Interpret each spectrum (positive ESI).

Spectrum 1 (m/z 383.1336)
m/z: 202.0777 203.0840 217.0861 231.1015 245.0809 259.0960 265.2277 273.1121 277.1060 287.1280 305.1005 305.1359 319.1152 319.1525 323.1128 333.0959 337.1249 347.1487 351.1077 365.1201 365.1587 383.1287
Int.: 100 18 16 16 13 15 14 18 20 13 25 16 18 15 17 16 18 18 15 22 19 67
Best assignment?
Precursor loses CH4O to 351.1077, C2H4O2 to 323.1128. Ranked ion formulas (unconfirmed): C18H23O9+ (47% of fragment height). The first would be C18H22O9 as [M+H]+. Assuming C18H23O9+: fragments: 351.1077 C17H19O8+, 333.0959 C17H17O7+, 323.1128 C16H19O7+, 287.1280 C17H19O4+, 277.1060 C15H17O5+, 273.1121 C16H17O4+, 259.0960 C15H15O4+, 245.0809 C14H13O4+, 231.1015 C14H15O3+, 217.0861 C13H13O3+. Retention time: 290 s.

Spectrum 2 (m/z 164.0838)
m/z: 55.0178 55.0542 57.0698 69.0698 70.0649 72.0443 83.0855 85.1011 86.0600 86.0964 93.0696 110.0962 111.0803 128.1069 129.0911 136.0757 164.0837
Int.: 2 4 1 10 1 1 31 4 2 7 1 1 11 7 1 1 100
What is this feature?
Ion formula probably C7H15ClNO+. (p = 0.59). Retention time: 313 s.
Candidates for C7H14ClNO [M+H]+, with the chance of each: 7-chloroheptanamide, NC(=O)CCCCCCCl 0.23; not listed 0.77
Peaks: 164.0837 C7H15ClNO+ (precursor); 128.1069 C7H14NO+ (HCl lost); 86.0964 C5H12N+ (C2H3ClO lost); 86.0600 C4H8NO+ (C3H7Cl lost); 85.1011 C6H13+ (CH2ClNO lost); 83.0855 C6H11+ (CH4ClNO lost); 69.0698 C5H9+ (C2H6ClNO lost); 55.0542 C4H7+; 55.0178 C3H3O+

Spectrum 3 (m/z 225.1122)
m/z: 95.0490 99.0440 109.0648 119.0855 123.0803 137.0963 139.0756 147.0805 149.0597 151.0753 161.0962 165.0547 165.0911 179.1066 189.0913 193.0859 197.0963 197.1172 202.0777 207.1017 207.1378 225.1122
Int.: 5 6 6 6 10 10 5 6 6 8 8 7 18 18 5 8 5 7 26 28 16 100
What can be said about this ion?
Likely formula C12H16O4 ([M+H]+, ion C12H17O4+). (p = 0.86). Retention time: 294 s.
Peaks: 225.1122 C12H17O4+ (precursor); 207.1017 C12H15O3+ (H2O lost); 197.1172 C11H17O3+ (CO lost); 193.0859 C11H13O3+ (CH4O lost); 189.0913 C12H13O2+ (2 H2O lost); 179.1066 C11H15O2+ (CH2O2 lost); 165.0911 C10H13O2+ (C2H4O2 lost); 165.0547 C9H9O3+ (C3H8O lost); 161.0962 C11H13O+ (CH2O2 + H2O lost); 151.0753 C9H11O2+ (C3H6O2 lost); 149.0597 C9H9O2+ (C3H8O2 lost); 147.0805 C10H11O+ (C2H6O3 lost); 139.0756 C8H11O2+ (C4H6O2 lost); 137.0963 C9H13O+ (C3H4O3 lost); 119.0855 C9H11+; 109.0648 C7H9O+; 99.0440 C5H7O2+; 95.0490 C6H7O+

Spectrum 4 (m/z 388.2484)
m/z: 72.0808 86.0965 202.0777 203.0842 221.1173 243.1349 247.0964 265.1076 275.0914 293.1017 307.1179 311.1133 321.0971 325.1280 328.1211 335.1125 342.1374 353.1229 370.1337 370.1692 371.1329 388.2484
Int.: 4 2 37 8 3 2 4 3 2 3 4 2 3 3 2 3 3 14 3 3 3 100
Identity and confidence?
Small ions: 86.0965 C5H12N+, 72.0808 C4H10N+. Retention time: 282 s.

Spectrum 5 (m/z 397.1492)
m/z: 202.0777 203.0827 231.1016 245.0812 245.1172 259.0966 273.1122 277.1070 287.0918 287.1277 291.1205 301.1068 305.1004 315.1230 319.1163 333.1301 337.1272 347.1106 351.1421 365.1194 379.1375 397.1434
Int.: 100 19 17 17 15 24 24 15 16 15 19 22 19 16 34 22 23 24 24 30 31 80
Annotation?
Precursor loses H2O to 379.1375, C2H4O2 to 337.1272. Retention time: 308 s.

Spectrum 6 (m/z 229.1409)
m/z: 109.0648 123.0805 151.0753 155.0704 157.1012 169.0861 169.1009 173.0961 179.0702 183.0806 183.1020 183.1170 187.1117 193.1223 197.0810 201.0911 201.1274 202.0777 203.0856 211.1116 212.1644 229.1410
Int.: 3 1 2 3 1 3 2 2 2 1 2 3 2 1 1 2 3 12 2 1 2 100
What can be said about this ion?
Small ions: 169.0861 C9H13O3+, 155.0704 C8H11O3+. Retention time: 298 s.

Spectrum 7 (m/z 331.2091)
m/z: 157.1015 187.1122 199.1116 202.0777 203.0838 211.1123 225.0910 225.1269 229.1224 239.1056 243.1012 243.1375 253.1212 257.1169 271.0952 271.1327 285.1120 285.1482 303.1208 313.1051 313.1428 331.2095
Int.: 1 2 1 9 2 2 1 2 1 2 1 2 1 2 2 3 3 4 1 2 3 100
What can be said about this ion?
Reads as calcium adduct ion (CaC15H35N2OS+). (p = 0.51). Retention time: 304 s.

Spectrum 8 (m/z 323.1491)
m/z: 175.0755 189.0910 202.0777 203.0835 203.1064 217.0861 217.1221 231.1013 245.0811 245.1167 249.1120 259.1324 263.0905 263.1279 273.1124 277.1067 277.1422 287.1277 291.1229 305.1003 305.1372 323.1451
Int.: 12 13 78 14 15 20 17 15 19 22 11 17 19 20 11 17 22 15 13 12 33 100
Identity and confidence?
Precursor loses 2 H2O to 287.1277, C2H6O to 277.1067, C2H4O2 to 263.1279, CH2O2 + H2O to 259.1324. Retention time: 315 s.

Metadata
Listed for the study as a whole: Synechococcus, environmental samples
MS platform: Orbitrap Exploris 480
This injection: method: Pos mode, MS2, Orbitrap Exploris 480, C18; material: DOM extract with low algal extract (5 ug)
Title: DOM Interlab Ring Trial LCMS - Lab 26
Keywords: LCMS, DOM, Algal, Interlab
